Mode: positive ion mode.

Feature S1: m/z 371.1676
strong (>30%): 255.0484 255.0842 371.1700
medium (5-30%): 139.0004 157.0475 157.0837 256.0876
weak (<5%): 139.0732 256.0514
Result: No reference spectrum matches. Ranked ion formulas (unconfirmed): C16H28NaO8+, score 0.63. The first would be C16H28O8 as [M+Na]+. If C16H28NaO8+: main product ions: 255.0842 C10H16NaO6+, 255.0484 C9H12NaO7+, 157.0837 C6H14NaO3+, 157.0475 C5H10NaO4+, 139.0004 C4H4NaO4+. Observed at 8.3 min.

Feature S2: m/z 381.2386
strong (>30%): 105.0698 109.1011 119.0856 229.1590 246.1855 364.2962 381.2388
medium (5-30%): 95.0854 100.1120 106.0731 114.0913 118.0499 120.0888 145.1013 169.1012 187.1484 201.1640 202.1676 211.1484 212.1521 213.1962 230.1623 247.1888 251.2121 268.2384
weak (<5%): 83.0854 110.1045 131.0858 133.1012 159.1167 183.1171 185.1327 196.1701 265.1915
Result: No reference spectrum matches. Ranked ion formulas (unconfirmed): C20H33N2O5+, score 0.39. Low-mass fragments fit 169.1012 C13H13+, 145.1013 C11H13+, 119.0856 C9H11+, 118.0499 C4H8NO3+, 114.0913 C6H12NO+, 109.1011 C8H13+, 105.0698 C8H9+, 100.1120 C6H14N+, 95.0854 C7H11+. Observed at 8.3 min.

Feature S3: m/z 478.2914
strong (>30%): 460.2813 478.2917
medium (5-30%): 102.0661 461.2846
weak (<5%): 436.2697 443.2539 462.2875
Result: Ion C25H40N3O6+, likely [M+H]+ of C25H39N3O6; structure open. Estimated probability 0.88. Observed at 8.5 min.
Peak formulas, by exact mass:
- 478.2917: precursor
- 460.2813: C25H38N3O5+ (loss of H2O)
- 443.2539: C25H35N2O5+ (loss of H2O + NH3)
- 436.2697: C24H38NO6+ (loss of CH2N2)
- 102.0661: C3H8N3O+

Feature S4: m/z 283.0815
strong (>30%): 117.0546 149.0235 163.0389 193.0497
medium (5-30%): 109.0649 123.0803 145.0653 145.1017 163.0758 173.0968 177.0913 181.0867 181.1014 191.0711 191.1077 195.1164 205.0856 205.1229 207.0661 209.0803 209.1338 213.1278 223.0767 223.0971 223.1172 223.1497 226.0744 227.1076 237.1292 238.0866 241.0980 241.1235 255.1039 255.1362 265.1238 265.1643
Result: Ion C13H15O7+, likely [M+H]+ of C13H14O7; structure open. Estimated probability 0.87. Observed at 8.9 min.
Peak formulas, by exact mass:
- 209.0803: C11H13O4+ (loss of C2H2O3)
- 207.0661: C11H11O4+ (loss of C2H4O3)
- 205.0856: C12H13O3+ (loss of CH2O4)
- 193.0497: C10H9O4+ (loss of C3H6O3)
- 191.0711: C11H11O3+ (loss of C2H4O4)
- 181.0867: C10H13O3+
- 177.0913: C11H13O2+
- 163.0758: C10H11O2+
- 163.0389: C9H7O3+
- 149.0235: C8H5O3+
- 145.0653: C10H9O+
- 123.0803: C8H11O+
- 117.0546: C5H9O3+
- 109.0649: C7H9O+

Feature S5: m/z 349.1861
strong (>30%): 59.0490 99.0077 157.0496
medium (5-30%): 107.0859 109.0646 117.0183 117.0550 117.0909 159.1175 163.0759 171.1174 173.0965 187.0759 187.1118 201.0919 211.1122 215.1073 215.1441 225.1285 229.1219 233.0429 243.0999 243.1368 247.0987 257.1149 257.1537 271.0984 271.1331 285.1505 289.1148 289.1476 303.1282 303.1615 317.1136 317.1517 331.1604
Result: Ion C16H29O8+, likely [M+H]+ of C16H28O8; structure open. Estimated probability 0.90. Observed at 8.7 min.
Peak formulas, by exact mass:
- 229.1219: C15H17O2+
- 215.1441: C15H19O+
- 215.1073: C14H15O2+
- 201.0919: C13H13O2+
- 187.1118: C13H15O+
- 187.0759: C12H11O2+
- 173.0965: C12H13O+
- 171.1174: C13H15+
- 163.0759: C10H11O2+
- 159.1175: C12H15+
- 157.0496: C7H9O4+
- 117.0909: C6H13O2+
- 117.0550: C5H9O3+
- 117.0183: C4H5O4+
- 109.0646: C7H9O+
- 107.0859: C8H11+
- 99.0077: C4H3O3+
- 59.0490: C3H7O+

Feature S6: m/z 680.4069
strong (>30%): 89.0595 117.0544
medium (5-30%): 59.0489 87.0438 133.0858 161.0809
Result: Tentatively COC(=O)COCCOCCOCCOCCOCCOCCOCCOCCOCCOCCOCCOCCOCCO (C29H58O16, [M+NH4]+). Estimated probability 0.69. Observed at 8.6 min.
Peak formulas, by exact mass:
- 161.0809: C7H13O4+
- 133.0858: C6H13O3+
- 117.0544: C5H9O3+
- 89.0595: C4H9O2+
- 87.0438: C4H7O2+
- 59.0489: C3H7O+
Structure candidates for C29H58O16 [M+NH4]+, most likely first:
- COC(=O)COCCOCCOCCOCCOCCOCCOCCOCCOCCOCCOCCOCCOCCO 0.69
- O=C(O)CCOCCOCCOCCOCCOCCOCCOCCOCCOCCOCCOCCOCCOCCO 0.03
- other 0.28

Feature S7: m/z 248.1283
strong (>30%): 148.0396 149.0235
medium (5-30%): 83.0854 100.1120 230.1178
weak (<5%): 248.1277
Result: Likely 2-(cyclohexylcarbamoyl)benzoic acid, O=C(O)c1ccccc1C(=O)NC1CCCCC1 (C14H17NO3, [M+H]+). Class: Benzene and substituted derivatives. Estimated probability 0.76. Observed at 8.9 min.
Peak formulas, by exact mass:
- 248.1277: precursor
- 230.1178: C14H16NO2+ (loss of H2O)
- 149.0235: C8H5O3+ (loss of C6H13N)
- 148.0396: C8H6NO2+
- 100.1120: C6H14N+
- 83.0854: C6H11+
Structure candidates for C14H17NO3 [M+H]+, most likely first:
- 2-(cyclohexylcarbamoyl)benzoic acid, O=C(O)c1ccccc1C(=O)NC1CCCCC1 0.76
- other 0.24

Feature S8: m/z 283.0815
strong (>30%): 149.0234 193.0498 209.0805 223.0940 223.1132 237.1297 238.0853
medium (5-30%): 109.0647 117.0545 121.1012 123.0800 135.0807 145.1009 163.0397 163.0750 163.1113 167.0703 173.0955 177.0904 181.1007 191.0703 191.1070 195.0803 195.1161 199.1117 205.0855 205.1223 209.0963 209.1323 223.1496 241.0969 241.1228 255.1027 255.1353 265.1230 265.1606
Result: Ion C13H15O7+, likely [M+H]+ of C13H14O7; structure open. Estimated probability 0.76. Observed at 8.9 min.
Peak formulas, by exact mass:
- 209.0805: C11H13O4+ (loss of C2H2O3)
- 205.0855: C12H13O3+ (loss of CH2O4)
- 193.0498: C10H9O4+ (loss of C3H6O3)
- 191.0703: C11H11O3+ (loss of C2H4O4)
- 177.0904: C11H13O2+
- 167.0703: C9H11O3+
- 163.0750: C10H11O2+
- 163.0397: C9H7O3+
- 149.0234: C8H5O3+
- 135.0807: C9H11O+
- 123.0800: C8H11O+
- 121.1012: C9H13+
- 117.0545: C5H9O3+
- 109.0647: C7H9O+

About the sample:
Source given for the study: environmental samples
MS platform: Q Exactive
Study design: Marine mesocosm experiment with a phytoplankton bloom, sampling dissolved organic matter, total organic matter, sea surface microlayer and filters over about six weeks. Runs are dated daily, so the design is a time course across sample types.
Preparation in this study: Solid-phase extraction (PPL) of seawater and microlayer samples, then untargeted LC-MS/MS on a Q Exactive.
Sample: material: total organic matter; extract: solid-phase extraction (PPL); setting: seaspray mesocosm
Study: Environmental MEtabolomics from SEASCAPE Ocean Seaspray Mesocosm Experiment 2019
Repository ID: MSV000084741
